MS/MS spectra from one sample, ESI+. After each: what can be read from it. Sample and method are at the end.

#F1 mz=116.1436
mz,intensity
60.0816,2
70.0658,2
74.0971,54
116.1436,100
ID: C7H18N+; most likely C7H17N as [M+H]+. No structure assigned. Class: Organonitrogen compounds. Observed at 223 s. CE 30.
Annotated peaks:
74.0971 C4H12N+ loss of C3H6
116.1436 C7H18N+ (precursor)
Structure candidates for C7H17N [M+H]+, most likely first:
0.09 Butylisopropylamine, CCCCNC(C)C
0.03 methanidyl(dipropyl)azanium, [CH2-][NH+](CCC)CCC
0.88 none of these

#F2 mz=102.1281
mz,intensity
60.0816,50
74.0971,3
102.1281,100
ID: Best ion formula, uncertain: C6H16N+. The call may need more than this one scan. Observed at 225 s. CE 30.
Annotated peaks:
60.0816 C3H10N+ loss of C3H6
74.0971 C4H12N+ loss of C2H4
102.1281 C6H16N+ (precursor)

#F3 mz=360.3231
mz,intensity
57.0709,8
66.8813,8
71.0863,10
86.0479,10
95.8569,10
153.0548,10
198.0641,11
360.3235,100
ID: Ion formula C22H43NNaO+; adduct and structure open. Another ion of the same compound would help confirm this. Observed at 225 s. CE 30.

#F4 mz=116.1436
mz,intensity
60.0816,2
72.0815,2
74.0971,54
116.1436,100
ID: C7H18N+; most likely C7H17N as [M+H]+. No structure assigned. Class: Organonitrogen compounds. Observed at 228 s. CE 30.
Annotated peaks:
60.0816 C3H10N+ loss of C4H8
74.0971 C4H12N+ loss of C3H6
116.1436 C7H18N+ (precursor)
Structure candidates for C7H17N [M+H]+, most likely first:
0.09 Butylisopropylamine, CCCCNC(C)C
0.03 methanidyl(dipropyl)azanium, [CH2-][NH+](CCC)CCC
0.88 none of these

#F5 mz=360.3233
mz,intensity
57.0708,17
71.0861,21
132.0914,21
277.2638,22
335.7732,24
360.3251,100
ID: Ion formula C22H43NNaO+; adduct and structure open. Class: Fatty Acyls. Another ion of the same compound would help confirm this. Observed at 230 s. CE 30.
Annotated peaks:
57.0708 C4H9+
71.0861 C5H11+
360.3251 C22H43NNaO+ (precursor)

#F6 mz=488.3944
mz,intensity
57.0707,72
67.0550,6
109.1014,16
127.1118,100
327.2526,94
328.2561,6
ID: Best ion formula, uncertain: C27H54NO6+. Observed at 230 s. CE 30.
Annotated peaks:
57.0707 C4H9+
67.0550 C5H7+
109.1014 C8H13+
127.1118 C8H15O+
327.2526 C19H35O4+

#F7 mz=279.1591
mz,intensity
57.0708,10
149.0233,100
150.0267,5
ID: C16H23O4+; most likely C16H22O4 as [M+H]+. No structure assigned. Class: Benzene and substituted derivatives. Observed at 232 s. CE 30.
Annotated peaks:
57.0708 C4H9+
149.0233 C8H5O3+
Structure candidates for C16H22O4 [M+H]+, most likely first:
0.30 Dibutyl phthalate, CCCCOC(=O)c1ccccc1C(=O)OCCCC
0.11 Diisobutyl phthalate, CC(C)COC(=O)c1ccccc1C(=O)OCC(C)C
0.59 none of these

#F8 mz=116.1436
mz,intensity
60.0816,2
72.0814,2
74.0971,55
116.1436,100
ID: C7H18N+; most likely C7H17N as [M+H]+. No structure assigned. Class: Organonitrogen compounds. Observed at 239 s. CE 30.
Annotated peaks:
74.0971 C4H12N+ loss of C3H6
116.1436 C7H18N+ (precursor)
Structure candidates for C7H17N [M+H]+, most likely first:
0.09 Butylisopropylamine, CCCCNC(C)C
0.03 methanidyl(dipropyl)azanium, [CH2-][NH+](CCC)CCC
0.88 none of these

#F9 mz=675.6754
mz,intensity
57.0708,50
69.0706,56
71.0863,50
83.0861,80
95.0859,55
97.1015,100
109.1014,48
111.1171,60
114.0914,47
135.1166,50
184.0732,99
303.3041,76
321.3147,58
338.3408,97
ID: Possibly a dimer of the ion at 338.3408. By mass alone: 135.1166 C10H15+, 114.0914 C6H12NO+, 111.1171 C8H15+, 109.1014 C8H13+, 97.1015 C7H13+, 95.0859 C7H11+, 83.0861 C6H11+. Formula: undetermined. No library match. Observed at 239 s. CE 30.

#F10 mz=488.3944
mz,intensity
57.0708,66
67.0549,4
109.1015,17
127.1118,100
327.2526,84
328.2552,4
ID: Best ion formula, uncertain: C27H54NO6+. Observed at 240 s. CE 30.
Annotated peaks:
57.0708 C4H9+
109.1015 C8H13+
127.1118 C8H15O+
327.2526 C19H35O4+

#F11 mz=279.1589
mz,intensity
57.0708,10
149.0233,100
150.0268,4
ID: C16H23O4+; most likely C16H22O4 as [M+H]+. No structure assigned. Class: Benzene and substituted derivatives. Observed at 240 s. CE 30.
Annotated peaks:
57.0708 C4H9+
149.0233 C8H5O3+
Structure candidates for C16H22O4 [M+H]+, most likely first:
0.30 Dibutyl phthalate, CCCCOC(=O)c1ccccc1C(=O)OCCCC
0.11 Diisobutyl phthalate, CC(C)COC(=O)c1ccccc1C(=O)OCC(C)C
0.59 none of these

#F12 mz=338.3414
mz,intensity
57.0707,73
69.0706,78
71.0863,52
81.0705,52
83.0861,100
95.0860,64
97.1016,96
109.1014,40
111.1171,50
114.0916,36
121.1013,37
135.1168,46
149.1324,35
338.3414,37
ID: C22H44NO+; most likely C22H43NO as [M+H]+. No structure assigned. Class: Fatty Acyls. Observed at 242 s. CE 30.
Annotated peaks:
57.0707 C4H9+
69.0706 C5H9+
71.0863 C5H11+
81.0705 C6H9+
83.0861 C6H11+
95.0860 C7H11+
97.1016 C7H13+
109.1014 C8H13+
111.1171 C8H15+
114.0916 C6H12NO+
121.1013 C9H13+
135.1168 C10H15+
149.1324 C11H17+
338.3414 C22H44NO+ (precursor)

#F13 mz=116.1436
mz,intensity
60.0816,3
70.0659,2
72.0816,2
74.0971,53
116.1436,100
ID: C7H18N+; most likely C7H17N as [M+H]+. No structure assigned. Class: Organonitrogen compounds. Observed at 244 s. CE 30.
Annotated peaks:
60.0816 C3H10N+ loss of C4H8
72.0816 C4H10N+ loss of C3H8
74.0971 C4H12N+ loss of C3H6
116.1436 C7H18N+ (precursor)
Structure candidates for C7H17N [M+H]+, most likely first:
0.09 Butylisopropylamine, CCCCNC(C)C
0.03 methanidyl(dipropyl)azanium, [CH2-][NH+](CCC)CCC
0.88 none of these

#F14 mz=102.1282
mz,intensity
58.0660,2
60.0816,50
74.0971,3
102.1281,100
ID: Best ion formula, uncertain: C6H16N+. The call may need more than this one scan. Observed at 245 s. CE 30.
Annotated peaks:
60.0816 C3H10N+ loss of C3H6
74.0971 C4H12N+ loss of C2H4
102.1281 C6H16N+ (precursor)

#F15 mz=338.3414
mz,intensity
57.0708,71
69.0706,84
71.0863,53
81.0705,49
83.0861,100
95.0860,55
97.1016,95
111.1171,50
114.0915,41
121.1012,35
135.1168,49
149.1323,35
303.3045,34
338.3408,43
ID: C22H44NO+; most likely C22H43NO as [M+H]+. No structure assigned. Class: Fatty Acyls. Observed at 247 s. CE 30.
Annotated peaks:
57.0708 C4H9+
69.0706 C5H9+
71.0863 C5H11+
81.0705 C6H9+
83.0861 C6H11+
95.0860 C7H11+
97.1016 C7H13+
111.1171 C8H15+
114.0915 C6H12NO+
121.1012 C9H13+
135.1168 C10H15+
149.1323 C11H17+
303.3045 C22H39+ loss of H2O + NH3
338.3408 C22H44NO+ (precursor)

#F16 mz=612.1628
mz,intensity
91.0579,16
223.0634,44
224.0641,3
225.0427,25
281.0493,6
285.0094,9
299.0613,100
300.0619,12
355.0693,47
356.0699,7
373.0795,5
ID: Reads as siloxane background ion. Observed at 247 s. CE 30.

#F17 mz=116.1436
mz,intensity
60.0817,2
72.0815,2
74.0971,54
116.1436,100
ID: C7H18N+; most likely C7H17N as [M+H]+. No structure assigned. Class: Organonitrogen compounds. Observed at 249 s. CE 30.
Annotated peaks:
74.0971 C4H12N+ loss of C3H6
116.1436 C7H18N+ (precursor)
Structure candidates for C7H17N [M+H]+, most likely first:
0.09 Butylisopropylamine, CCCCNC(C)C
0.03 methanidyl(dipropyl)azanium, [CH2-][NH+](CCC)CCC
0.88 none of these

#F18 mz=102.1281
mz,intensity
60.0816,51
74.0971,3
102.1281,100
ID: Best ion formula, uncertain: C6H16N+. The call may need more than this one scan. Observed at 250 s. CE 30.
Annotated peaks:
60.0816 C3H10N+ loss of C3H6
74.0971 C4H12N+ loss of C2H4
102.1281 C6H16N+ (precursor)

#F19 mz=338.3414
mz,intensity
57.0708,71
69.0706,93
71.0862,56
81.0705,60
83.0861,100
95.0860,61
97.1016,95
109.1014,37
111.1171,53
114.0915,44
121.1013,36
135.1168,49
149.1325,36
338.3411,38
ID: C22H44NO+; most likely C22H43NO as [M+H]+. No structure assigned. Class: Fatty Acyls. Observed at 252 s. CE 30.
Annotated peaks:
57.0708 C4H9+
69.0706 C5H9+
71.0862 C5H11+
81.0705 C6H9+
83.0861 C6H11+
95.0860 C7H11+
97.1016 C7H13+
109.1014 C8H13+
111.1171 C8H15+
114.0915 C6H12NO+
121.1013 C9H13+
135.1168 C10H15+
149.1325 C11H17+
338.3411 C22H44NO+ (precursor)

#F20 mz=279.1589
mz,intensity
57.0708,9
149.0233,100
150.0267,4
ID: C16H23O4+; most likely C16H22O4 as [M+H]+. No structure assigned. Class: Benzene and substituted derivatives. Observed at 252 s. CE 30.
Annotated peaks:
57.0708 C4H9+
149.0233 C8H5O3+
Structure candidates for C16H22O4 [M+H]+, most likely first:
0.30 Dibutyl phthalate, CCCCOC(=O)c1ccccc1C(=O)OCCCC
0.11 Diisobutyl phthalate, CC(C)COC(=O)c1ccccc1C(=O)OCC(C)C
0.59 none of these

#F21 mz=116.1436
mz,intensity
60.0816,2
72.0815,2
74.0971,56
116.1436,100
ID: C7H18N+; most likely C7H17N as [M+H]+. No structure assigned. Class: Organonitrogen compounds. Observed at 254 s. CE 30.
Annotated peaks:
74.0971 C4H12N+ loss of C3H6
116.1436 C7H18N+ (precursor)
Structure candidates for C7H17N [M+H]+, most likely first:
0.09 Butylisopropylamine, CCCCNC(C)C
0.03 methanidyl(dipropyl)azanium, [CH2-][NH+](CCC)CCC
0.88 none of these

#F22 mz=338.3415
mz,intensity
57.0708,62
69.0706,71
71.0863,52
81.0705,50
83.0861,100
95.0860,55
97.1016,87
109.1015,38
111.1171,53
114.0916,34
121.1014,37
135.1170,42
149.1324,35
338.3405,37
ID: C22H44NO+; most likely C22H43NO as [M+H]+. No structure assigned. Class: Fatty Acyls. Observed at 257 s. CE 30.
Annotated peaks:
57.0708 C4H9+
69.0706 C5H9+
71.0863 C5H11+
81.0705 C6H9+
83.0861 C6H11+
95.0860 C7H11+
97.1016 C7H13+
109.1015 C8H13+
111.1171 C8H15+
114.0916 C6H12NO+
121.1014 C9H13+
135.1170 C10H15+
149.1324 C11H17+
338.3405 C22H44NO+ (precursor)

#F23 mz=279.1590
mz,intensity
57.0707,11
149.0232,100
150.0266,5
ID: C16H23O4+; most likely C16H22O4 as [M+H]+. No structure assigned. Class: Benzene and substituted derivatives. Observed at 257 s. CE 30.
Annotated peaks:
57.0707 C4H9+
149.0232 C8H5O3+
Structure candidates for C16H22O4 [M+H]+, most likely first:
0.30 Dibutyl phthalate, CCCCOC(=O)c1ccccc1C(=O)OCCCC
0.11 Diisobutyl phthalate, CC(C)COC(=O)c1ccccc1C(=O)OCC(C)C
0.59 none of these

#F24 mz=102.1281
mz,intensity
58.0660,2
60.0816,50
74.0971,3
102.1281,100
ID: Best ion formula, uncertain: C6H16N+. The call may need more than this one scan. Observed at 261 s. CE 30.
Annotated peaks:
60.0816 C3H10N+ loss of C3H6
74.0971 C4H12N+ loss of C2H4
102.1281 C6H16N+ (precursor)

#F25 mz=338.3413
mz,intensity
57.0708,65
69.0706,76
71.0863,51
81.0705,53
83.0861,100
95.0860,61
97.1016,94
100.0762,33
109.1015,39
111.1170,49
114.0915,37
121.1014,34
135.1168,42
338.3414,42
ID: C22H44NO+; most likely C22H43NO as [M+H]+. No structure assigned. Class: Fatty Acyls. Observed at 262 s. CE 30.
Annotated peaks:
57.0708 C4H9+
69.0706 C5H9+
71.0863 C5H11+
81.0705 C6H9+
83.0861 C6H11+
95.0860 C7H11+
97.1016 C7H13+
100.0762 C5H10NO+
109.1015 C8H13+
111.1170 C8H15+
114.0915 C6H12NO+
121.1014 C9H13+
135.1168 C10H15+
338.3414 C22H44NO+ (precursor)

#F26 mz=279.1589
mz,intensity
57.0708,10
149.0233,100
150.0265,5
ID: C16H23O4+; most likely C16H22O4 as [M+H]+. No structure assigned. Class: Benzene and substituted derivatives. Observed at 263 s. CE 30.
Annotated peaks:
57.0708 C4H9+
149.0233 C8H5O3+
Structure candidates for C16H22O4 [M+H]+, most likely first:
0.30 Dibutyl phthalate, CCCCOC(=O)c1ccccc1C(=O)OCCCC
0.11 Diisobutyl phthalate, CC(C)COC(=O)c1ccccc1C(=O)OCC(C)C
0.59 none of these

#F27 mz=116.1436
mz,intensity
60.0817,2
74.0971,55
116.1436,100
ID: Best ion formula, uncertain: C7H18N+. The call may need more than this one scan. Observed at 264 s. CE 30.
Annotated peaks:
74.0971 C4H12N+ loss of C3H6
116.1436 C7H18N+ (precursor)
Structure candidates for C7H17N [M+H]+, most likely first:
0.12 Butylisopropylamine, CCCCNC(C)C
0.88 none of these

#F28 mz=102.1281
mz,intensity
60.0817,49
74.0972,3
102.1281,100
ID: Best ion formula, uncertain: C6H16N+. The call may need more than this one scan. Observed at 266 s. CE 30.
Annotated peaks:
60.0817 C3H10N+ loss of C3H6
74.0972 C4H12N+ loss of C2H4
102.1281 C6H16N+ (precursor)

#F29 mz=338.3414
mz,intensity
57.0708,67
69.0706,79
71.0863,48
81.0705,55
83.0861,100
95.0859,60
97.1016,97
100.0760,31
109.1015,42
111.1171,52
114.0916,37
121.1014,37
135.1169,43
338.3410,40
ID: C22H44NO+; most likely C22H43NO as [M+H]+. No structure assigned. Class: Fatty Acyls. Observed at 268 s. CE 30.
Annotated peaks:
57.0708 C4H9+
69.0706 C5H9+
71.0863 C5H11+
81.0705 C6H9+
83.0861 C6H11+
95.0859 C7H11+
97.1016 C7H13+
100.0760 C5H10NO+
109.1015 C8H13+
111.1171 C8H15+
114.0916 C6H12NO+
121.1014 C9H13+
135.1169 C10H15+
338.3410 C22H44NO+ (precursor)

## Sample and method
Organism: Homo sapiens
MS platform: Thermo LTQ XL
Sample: material: lung tissue; method: reversed phase C18 UPLC, LTQ XL; chromatography: Reversed phase; ACQUITY UPLC BEH C18 (50 x 2.1mm,1.7um)
Project: Tissue Lipidomic Profiling for Detection of Non-Small Cell Lung Cancer
Repository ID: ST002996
